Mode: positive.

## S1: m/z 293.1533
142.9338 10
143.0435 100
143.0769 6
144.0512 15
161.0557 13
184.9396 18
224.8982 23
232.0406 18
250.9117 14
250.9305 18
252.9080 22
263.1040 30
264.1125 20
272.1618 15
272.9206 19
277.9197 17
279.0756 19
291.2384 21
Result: Tentative composition C18H22NaO2+. Another ion of the same compound would help confirm this. Some main peaks are unassigned, so the spectrum may be mixed. It comes off at 415 s.

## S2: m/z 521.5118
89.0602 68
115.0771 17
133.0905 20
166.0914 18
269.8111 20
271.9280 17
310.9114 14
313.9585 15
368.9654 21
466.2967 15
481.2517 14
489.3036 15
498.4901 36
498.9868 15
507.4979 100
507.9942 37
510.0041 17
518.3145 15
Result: No formula scored well. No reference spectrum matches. It comes off at 416 s.

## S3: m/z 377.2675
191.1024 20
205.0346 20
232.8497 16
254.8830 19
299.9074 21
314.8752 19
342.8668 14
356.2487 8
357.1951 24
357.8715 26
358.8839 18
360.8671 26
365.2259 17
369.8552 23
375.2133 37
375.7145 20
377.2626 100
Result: Tentative composition C21H38NaO4+. Another ion of the same compound would help confirm this. Some main peaks are unassigned, so the spectrum may be mixed. It comes off at 416 s.

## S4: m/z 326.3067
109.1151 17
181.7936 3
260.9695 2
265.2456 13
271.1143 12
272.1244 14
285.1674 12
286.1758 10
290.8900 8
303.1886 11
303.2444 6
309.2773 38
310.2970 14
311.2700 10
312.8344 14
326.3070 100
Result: Tentative composition C20H40NO2+. It comes off at 417 s.

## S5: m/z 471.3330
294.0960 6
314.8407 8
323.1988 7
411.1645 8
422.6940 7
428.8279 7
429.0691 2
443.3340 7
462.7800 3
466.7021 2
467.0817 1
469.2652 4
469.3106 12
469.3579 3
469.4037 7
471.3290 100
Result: Tentative composition C24H48NaO7+. Another ion of the same compound would help confirm this. It comes off at 421 s.

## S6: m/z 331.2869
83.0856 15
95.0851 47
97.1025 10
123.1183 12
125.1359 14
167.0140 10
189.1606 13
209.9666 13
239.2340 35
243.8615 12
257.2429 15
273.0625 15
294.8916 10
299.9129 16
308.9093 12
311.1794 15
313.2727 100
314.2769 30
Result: Tentatively the lipid MG 16:0 (C19H38O4, [M+H]+). It comes off at 426 s.

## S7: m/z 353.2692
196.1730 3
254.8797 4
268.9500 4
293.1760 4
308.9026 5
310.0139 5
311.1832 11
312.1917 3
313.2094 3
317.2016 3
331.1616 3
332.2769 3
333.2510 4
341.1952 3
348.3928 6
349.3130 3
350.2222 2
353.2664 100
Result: Tentative composition C19H38NaO4+. Another ion of the same compound would help confirm this. It comes off at 427 s.

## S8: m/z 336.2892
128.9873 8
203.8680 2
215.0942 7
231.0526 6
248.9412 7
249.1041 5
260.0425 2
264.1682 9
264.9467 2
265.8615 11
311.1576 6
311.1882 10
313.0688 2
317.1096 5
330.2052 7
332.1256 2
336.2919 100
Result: Tentative composition C19H39NNaO2+. Another ion of the same compound would help confirm this. It comes off at 430 s.

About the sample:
Organism: Homo sapiens
MS platform: maXis
Clinical group: healthy
Extract: ethanol-water 1:1
Method: C18 reverse phase, ESI positive, maXis
Material: facial skin swab
Project: Shiseido skin samples
